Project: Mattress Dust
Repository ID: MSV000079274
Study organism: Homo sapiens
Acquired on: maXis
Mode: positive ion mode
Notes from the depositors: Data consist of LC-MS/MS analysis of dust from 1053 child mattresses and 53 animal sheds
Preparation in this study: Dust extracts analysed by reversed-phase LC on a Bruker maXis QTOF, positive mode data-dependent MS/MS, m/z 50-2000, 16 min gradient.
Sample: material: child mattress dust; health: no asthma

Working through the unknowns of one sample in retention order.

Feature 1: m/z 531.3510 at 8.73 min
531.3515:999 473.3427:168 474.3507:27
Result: [M+Na]+ of C26H52O9; probably CCCCCCCCCCCCOCCOCCOCCOCCOCCOCCOCC(=O)O or a near isomer. Class: Carboxylic acids and derivatives.
Chance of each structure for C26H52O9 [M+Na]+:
- CCCCCCCCCCCCOCCOCCOCCOCCOCCOCCOCC(=O)O: 70%
- other: 30%

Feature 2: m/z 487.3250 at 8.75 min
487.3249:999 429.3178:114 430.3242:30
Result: [M+Na]+ of C24H48O8; probably 3,6,9,12,15,18-Hexaoxatriacontanoic acid, CCCCCCCCCCCCOCCOCCOCCOCCOCCOCC(=O)O or a near isomer.
Chance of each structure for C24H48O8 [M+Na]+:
- 3,6,9,12,15,18-Hexaoxatriacontanoic acid, CCCCCCCCCCCCOCCOCCOCCOCCOCCOCC(=O)O: 75%
- other: 25%

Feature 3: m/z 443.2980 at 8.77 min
443.2983:999[C22H44NaO7+ precursor] 385.2920:103 325.3104:81[C21H41O2+] 386.2950:50
Result: Ion formula probably C22H44NaO7+.
Chance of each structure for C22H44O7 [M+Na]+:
- 3,6,9,12,15-Pentaoxaheptacosanoicacid, CCCCCCCCCCCCOCCOCCOCCOCCOCC(=O)O: 22%
- other: 78%

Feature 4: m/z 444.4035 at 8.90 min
311.2938:999[C20H39O2+] 312.2970:240 444.4042:132[C26H54NO4+ precursor] 325.3069:42[C21H41O2+] 313.3019:24 326.3156:20
Result: Ion formula probably C26H54NO4+.
Chance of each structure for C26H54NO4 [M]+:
- CCCCCCCCCCCCCCCCCC(=O)OCC[N+](C)(C)CCOCCO (in silico): 11%
- other: 89%

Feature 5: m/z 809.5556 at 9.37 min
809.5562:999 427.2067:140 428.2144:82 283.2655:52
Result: Ion formula probably C40H82NaO14+. This ion alone may not settle the call.

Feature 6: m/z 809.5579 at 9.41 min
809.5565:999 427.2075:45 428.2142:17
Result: Likely formula C40H82O14 ([M+Na]+, ion C40H82NaO14+). This ion alone may not settle the call.

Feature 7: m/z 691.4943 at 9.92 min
691.4941:999[C35H72NaO11+ precursor] 144.0767:36 133.0858:29[C6H13O3+] 210.1139:22
Result: Likely formula C35H72O11 ([M+Na]+, ion C35H72NaO11+). A better scan would help confirm this.
Chance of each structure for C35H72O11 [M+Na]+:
- CCCCCCCCCCCCCCCOCCOCCOCCOCCOCCOCCOCCOCCOCCOCCO: 32%
- CCCCCCCCCCCCCOCCOCCOCCOCCOCCOCCOCCOCCOCCOCCOCC: 6%
- CCCCCCCCCCCCOCC(C)OCC(C)OCC(C)OCCOCCOCCOCCOCCOCCOCCO: 3%
- other: 59%

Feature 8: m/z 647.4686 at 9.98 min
647.4698:999[C33H68NaO10+ precursor] 177.1101:37[C8H17O4+] 133.0867:36[C6H13O3+] 645.4108:24 144.0759:19
Result: Likely formula C33H68O10 ([M+Na]+, ion C33H68NaO10+). A better scan would help confirm this.
Chance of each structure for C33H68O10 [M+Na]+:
- CCCCCCCCCCCCCCCOCCOCCOCCOCCOCCOCCOCCOCCOCCO: 17%
- CCCCCCCCCCCCOCC(C)OCC(C)OCC(C)OCCOCCOCCOCCOCCOCCO: 7%
- CCCCCCCCCCCCCOCCOCCOCCOCCOCCOCCOCCOCCOCCOCC: 6%
- other: 70%

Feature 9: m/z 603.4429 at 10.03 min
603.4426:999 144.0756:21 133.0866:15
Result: Ion formula probably C31H64NaO9+. A better scan would help confirm this.

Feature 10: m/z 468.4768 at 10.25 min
283.2626:999[C18H35O2+] 468.4768:254[C30H62NO2+ precursor] 284.2653:223 285.2718:27 311.2953:23
Result: Likely formula C30H62NO2 ([M]+, ion C30H62NO2+).
Chance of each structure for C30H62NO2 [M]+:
- CCCCCCCCCCCCCCCC(=O)OCC[N+](C)(C)CCCCCCCCCC (in silico): 12%
- tributyl(2-hexadecanoyloxyethyl)azanium, CCCCCCCCCCCCCCCC(=O)OCC[N+](CCCC)(CCCC)CCCC: 11%
- other: 77%

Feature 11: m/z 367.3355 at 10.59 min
145.0994:999[C11H13+] 133.1005:770[C10H13+] 159.1188:694 367.3336:607[C27H43+ precursor] 147.1170:578[C11H15+] 131.0849:534[C10H11+] 105.0708:414[C8H9+] 95.0876:396
Result: The ion is C27H43+. Class: Steroids and steroid derivatives. A better scan would help confirm this.
Chance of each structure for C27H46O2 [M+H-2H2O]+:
- CC(C)CCCC(C)C1CCC2(O)C3CC=C4CC(O)CCC4(C)C3CCC12C: 8%
- 22R-hydroxycholesterol (LMST01010086), CC(C)CCC(O)C(C)C1CCC2C3CC=C4CC(O)CCC4(C)C3CCC12C: 4%
- 7alpha-Hydroxycholesterol, CC(C)CCCC(C)C1CCC2C3C(O)C=C4CC(O)CCC4(C)C3CCC12C: 4%
- CC(C)CCCC(C)C1(O)CCC2C3CC=C4CC(O)CCC4(C)C3CCC21C: 3%
- other: 81%

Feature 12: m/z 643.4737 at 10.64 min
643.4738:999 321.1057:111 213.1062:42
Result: Ion formula probably C34H68NaO9+. This ion alone may not settle the call.

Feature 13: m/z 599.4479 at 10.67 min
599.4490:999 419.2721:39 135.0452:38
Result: The ion is C32H64NaO8+. This ion alone may not settle the call.

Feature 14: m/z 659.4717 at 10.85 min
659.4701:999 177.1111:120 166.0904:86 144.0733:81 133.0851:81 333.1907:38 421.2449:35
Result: [M+Na]+ of C34H68O10; a weak lead is CCCCCCCCCCCCCCCCCC(=O)OCCOCCOCCOCCOCCOCCOCCOCCO or something close to it. A better scan would help confirm this.
Chance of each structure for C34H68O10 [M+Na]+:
- CCCCCCCCCCCCCCCCCC(=O)OCCOCCOCCOCCOCCOCCOCCOCCO: 62%
- other: 38%

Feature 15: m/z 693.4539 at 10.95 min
693.4546:999[C37H66NaO10+ precursor] 505.3484:238 437.2149:111[C21H34NaO8+] 211.0927:103[C9H16NaO4+] 311.2937:87[C20H39O2+] 506.3523:67 691.4370:63 227.1269:51 483.3640:35 691.5018:33 249.1078:27[C12H18NaO4+] 171.1012:24[C9H15O3+] 484.3737:23 438.2169:21 125.0955:20[C8H13O+] 228.1311:18 485.3736:18 193.0846:17 310.2844:16
Result: Ion formula probably C37H66NaO10+.

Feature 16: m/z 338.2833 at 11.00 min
338.2840:999[C24H36N+ precursor] 134.0959:270[C9H12N+] 267.1974:62 266.1893:34[C19H24N+] 135.0983:30 268.1995:15 282.2221:15[C20H28N+] 226.1660:11 106.0633:11[C7H8N+]
Result: Likely CC(C)(C)CC(C)(C)c1ccc(Nc2ccc(C(C)(C)C)cc2)cc1 (C24H35N, [M+H]+).
Chance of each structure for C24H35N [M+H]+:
- CC(C)(C)CC(C)(C)c1ccc(Nc2ccc(C(C)(C)C)cc2)cc1: 75%
- other: 25%

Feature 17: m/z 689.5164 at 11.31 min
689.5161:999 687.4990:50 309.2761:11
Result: Ion formula probably C38H74O8P+. A better scan would help confirm this.

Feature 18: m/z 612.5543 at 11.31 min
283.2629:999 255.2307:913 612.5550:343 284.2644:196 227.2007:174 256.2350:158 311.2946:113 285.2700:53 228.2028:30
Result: No confident formula. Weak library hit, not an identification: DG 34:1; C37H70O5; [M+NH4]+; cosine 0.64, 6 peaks.

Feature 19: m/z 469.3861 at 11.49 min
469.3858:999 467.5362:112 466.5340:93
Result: Ion formula probably C26H54NaO5+. This ion alone may not settle the call.

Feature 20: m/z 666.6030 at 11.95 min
283.2632:999[C18H35O2+] 309.2781:837[C20H37O2+] 311.2933:508[C20H39O2+] 666.6019:362[C41H80NO5+ precursor] 310.2838:237 284.2656:212 664.5437:147 312.2979:115 281.2496:86[C18H33O2+]
Result: Likely formula C41H80NO5 ([M]+, ion C41H80NO5+).
Chance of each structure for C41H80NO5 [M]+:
- CCCCCCCCC=CCCCCCCCC(=O)OCC[N+](C)(CCO)CCOC(=O)CCCCCCCCCCCCCCC (in silico): 20%
- other: 80%

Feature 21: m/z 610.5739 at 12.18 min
283.2625:999[C18H35O2+] 284.2655:256 610.5744:167[C38H76NO4+ precursor] 255.2309:133[C16H31O2+] 311.2925:127[C20H39O2+] 256.2319:35 285.2683:32 312.2973:31
Result: Ion formula probably C38H76NO4+.
Chance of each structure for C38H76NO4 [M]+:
- bis(2-hexadecanoyloxyethyl)-dimethylazanium, CCCCCCCCCCCCCCCC(=O)OCC[N+](C)(C)CCOC(=O)CCCCCCCCCCCCCCC: 36%
- other: 64%

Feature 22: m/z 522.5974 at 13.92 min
522.5974:999[C36H76N+ precursor] 270.3176:68[C18H40N+] 298.3460:44[C20H44N+]
Result: The ion is C36H76N+. Class: Organonitrogen compounds.

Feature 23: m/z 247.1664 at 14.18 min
124.0873:999[C6H10N3+] 148.0866:379[C8H10N3+] 165.1134:142[C8H13N4+] 107.0596:101[C6H7N2+] 125.0896:60 149.0895:35 189.1121:28
Result: Ion formula probably C12H19N6+.
